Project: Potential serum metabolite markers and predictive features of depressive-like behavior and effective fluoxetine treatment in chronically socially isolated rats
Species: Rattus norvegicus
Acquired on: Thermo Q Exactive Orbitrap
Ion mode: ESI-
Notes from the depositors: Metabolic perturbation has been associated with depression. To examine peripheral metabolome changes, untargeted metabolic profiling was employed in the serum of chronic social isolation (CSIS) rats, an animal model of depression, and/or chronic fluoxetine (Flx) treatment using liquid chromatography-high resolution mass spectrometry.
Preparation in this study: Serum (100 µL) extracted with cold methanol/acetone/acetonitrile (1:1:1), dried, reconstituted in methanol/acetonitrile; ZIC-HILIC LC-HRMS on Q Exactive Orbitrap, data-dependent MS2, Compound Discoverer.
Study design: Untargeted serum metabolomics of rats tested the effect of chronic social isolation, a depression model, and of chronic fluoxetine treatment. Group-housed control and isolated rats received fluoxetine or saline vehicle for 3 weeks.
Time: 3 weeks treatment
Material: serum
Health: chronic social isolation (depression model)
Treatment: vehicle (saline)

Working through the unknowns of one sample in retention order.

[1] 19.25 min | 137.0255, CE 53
52.9875; 16 | 93.0355; 100 "C6H5O-" | 137.0254; 27 "C7H5O3- (precursor)"
Interpretation: Ion C7H5O3-, likely [M-H]- of C7H6O3; structure open. The spectrum may be mixed.

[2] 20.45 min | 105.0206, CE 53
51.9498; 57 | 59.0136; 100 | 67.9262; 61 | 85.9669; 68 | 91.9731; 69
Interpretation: Reads as inorganic or metal-containing ion.

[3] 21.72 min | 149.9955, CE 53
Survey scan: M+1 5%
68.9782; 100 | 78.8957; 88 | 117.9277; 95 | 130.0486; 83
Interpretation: Reads as inorganic or metal-containing ion.

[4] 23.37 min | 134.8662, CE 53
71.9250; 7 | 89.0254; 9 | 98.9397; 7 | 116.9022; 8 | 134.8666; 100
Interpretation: Reads as inorganic or metal-containing ion.

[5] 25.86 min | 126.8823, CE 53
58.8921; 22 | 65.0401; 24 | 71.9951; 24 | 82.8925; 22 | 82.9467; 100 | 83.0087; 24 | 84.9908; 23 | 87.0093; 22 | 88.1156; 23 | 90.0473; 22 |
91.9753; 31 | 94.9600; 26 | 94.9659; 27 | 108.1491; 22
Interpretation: Unknown. The spectrum may be mixed.

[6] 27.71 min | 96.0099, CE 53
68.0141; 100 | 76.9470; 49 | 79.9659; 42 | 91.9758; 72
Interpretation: Reads as inorganic or metal-containing ion.

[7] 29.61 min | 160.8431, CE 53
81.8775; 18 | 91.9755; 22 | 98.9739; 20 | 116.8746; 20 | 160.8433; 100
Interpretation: Reads as inorganic or metal-containing ion.

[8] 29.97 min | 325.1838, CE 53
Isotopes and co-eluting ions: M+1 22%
59.0598; 29 | 91.9733; 59 | 168.0302; 40 | 183.0125; 100 "C8H7O3S-" | 202.1637; 46 | 325.1838; 42 "C18H29O3S- (precursor)"
Interpretation: Tentative composition C18H29O3S-.
Chance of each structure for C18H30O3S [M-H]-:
0.30 2-dodecylbenzenesulfonic acid, CCCCCCCCCCCCc1ccccc1S(=O)(=O)O
0.70 not listed
